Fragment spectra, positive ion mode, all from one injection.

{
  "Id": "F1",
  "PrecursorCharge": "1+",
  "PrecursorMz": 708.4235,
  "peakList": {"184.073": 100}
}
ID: Ranked ion formulas (unconfirmed): C38H63NO9P+ (score 0.72, explains 93%). Top candidate: [M+H]+ of C38H62NO9P. RT 2.8 min. Collision energy 30.

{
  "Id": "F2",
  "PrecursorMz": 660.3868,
  "peakList": {"86.097": [4, "C5H12N+"], "184.052": 4, "184.073": [100, "C5H15NO4P+"]}
}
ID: Ion formula probably C33H59NO10P+. Estimated probability 0.66. RT 2.8 min. Collision energy 30.

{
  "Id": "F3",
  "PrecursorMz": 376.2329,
  "peakList": {"84.065": 64, "84.081": [60, "C5H10N+"], "88.112": [90, "C5H14N+"], "95.085": [85, "C7H11+"], "97.065": [90, "C6H9O+"], "101.059": [58, "C5H9O2+"], "113.059": [100, "C6H9O2+"], "141.142": 52}
}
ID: Ion formula probably C18H34NO7+. Estimated probability 0.51. RT 2.8 min. Collision energy 30.
Structure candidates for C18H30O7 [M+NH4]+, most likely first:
0.20 COC(=O)C=C(C)C(O)C1OCC(CC=CC(C)C(C)O)C(O)C1O
0.80 something else

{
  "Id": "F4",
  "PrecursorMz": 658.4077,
  "peakList": {"86.097": 3, "89.060": 7, "102.128": 4, "133.086": 9, "184.052": 5, "184.073": [100, "C5H15NO4P+"], "658.401": [6, "C34H61NO9P+ precursor"]}
}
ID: Tentatively the lipid PS O-28:4 (C34H60NO9P, [M+H]+). Estimated probability 0.57. RT 2.8 min. Collision energy 30.

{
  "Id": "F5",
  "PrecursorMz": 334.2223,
  "peakList": {"97.065": [100, "C6H9O+"], "99.044": [45, "C5H7O2+"], "101.060": [82, "C5H9O2+"], "104.028": 29, "109.065": [43, "C7H9O+"], "113.060": [43, "C6H9O2+"], "115.075": [36, "C6H11O2+"], "123.080": [48, "C8H11O+"], "131.070": [43, "C6H11O3+"], "141.848": 42, "329.724": 31}
}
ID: Ion formula probably C16H32NO6+. Estimated probability 0.86. The spectrum may be mixed. RT 2.8 min. Collision energy 30.
Structure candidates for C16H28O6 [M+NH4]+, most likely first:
0.11 CCCCOC1C(C2COC(C)(C)O2)OC2OC(C)(C)OC21
0.89 something else

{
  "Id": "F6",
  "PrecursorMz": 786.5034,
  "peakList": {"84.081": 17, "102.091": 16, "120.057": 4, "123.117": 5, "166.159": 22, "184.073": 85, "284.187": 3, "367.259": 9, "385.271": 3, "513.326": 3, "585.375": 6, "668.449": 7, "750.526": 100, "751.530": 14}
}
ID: Mass differences fit HCl to 750.526. Low-mass fragments fit 166.159 C11H20N+, 123.117 C9H15+, 102.091 C5H12NO+, 84.081 C5H10N+. RT 2.8 min. Collision energy 30.

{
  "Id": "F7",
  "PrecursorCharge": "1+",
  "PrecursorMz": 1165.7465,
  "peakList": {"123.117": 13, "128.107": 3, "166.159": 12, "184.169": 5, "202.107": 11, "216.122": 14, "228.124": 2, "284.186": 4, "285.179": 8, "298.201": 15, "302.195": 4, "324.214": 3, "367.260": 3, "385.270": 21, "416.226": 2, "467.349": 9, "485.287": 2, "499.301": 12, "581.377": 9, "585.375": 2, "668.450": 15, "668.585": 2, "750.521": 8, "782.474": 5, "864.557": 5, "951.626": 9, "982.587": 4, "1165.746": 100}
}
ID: Low-mass fragments fit 166.159 C11H20N+, 128.107 C7H14NO+, 123.117 C9H15+. RT 2.8 min. Collision energy 30.

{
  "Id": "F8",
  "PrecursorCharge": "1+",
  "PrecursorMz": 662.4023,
  "peakList": {"86.096": 4, "184.073": [100, "C5H15NO4P+"], "662.409": [4, "C33H61NO10P+ precursor"]}
}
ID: C33H61NO10P+; most likely C33H60NO10P as [M+H]+. No structure assigned. Class: Glycerophospholipids. Estimated probability 0.90. RT 2.8 min. Collision energy 30.

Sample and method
Source: Caenorhabditis elegans
MS platform: Thermo Orbitrap ID-X Tribrid
Sample metadata: genotype: osm-8(dr170) ptr-23(dr180) double mutant; time: day 1 adult; method: positive mode lipidomics, C18; medium: NGM plates with OP50, 51 mM NaCl; material: whole worms (day 1 adults); chromatography: Reversed phase; Thermo Accucore Vanquish C18+ UHPLC (100 x 2.1mm, 1.5um)
Data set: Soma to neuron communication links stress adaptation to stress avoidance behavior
